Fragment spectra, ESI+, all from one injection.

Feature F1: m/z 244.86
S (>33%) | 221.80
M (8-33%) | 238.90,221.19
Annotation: Likely inorganic or metal-containing ion. (p = 0.65). It comes off at 1.5 min.

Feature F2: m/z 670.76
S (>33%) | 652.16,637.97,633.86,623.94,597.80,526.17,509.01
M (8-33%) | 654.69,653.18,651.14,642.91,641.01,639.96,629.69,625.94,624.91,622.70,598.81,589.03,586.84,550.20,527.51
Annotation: Likely inorganic or metal-containing ion. (p = 0.65). It comes off at 1.9 min.

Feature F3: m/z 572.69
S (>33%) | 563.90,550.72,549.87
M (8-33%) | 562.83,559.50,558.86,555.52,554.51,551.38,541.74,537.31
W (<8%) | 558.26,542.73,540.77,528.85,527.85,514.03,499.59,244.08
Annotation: Likely inorganic or metal-containing ion. (p = 0.65). It comes off at 17.2 min.

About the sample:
Organism: Okeania lorea
Acquired on: LTQ Advantage Max spectrometer
Study design: Cyanobacterial samples identified as Okeania lorea were analysed by LC-MS/MS for GNPS molecular networking.
Method: LTQ Advantage Max
Dataset: Cyanobacteria, Okeania lorea
MassIVE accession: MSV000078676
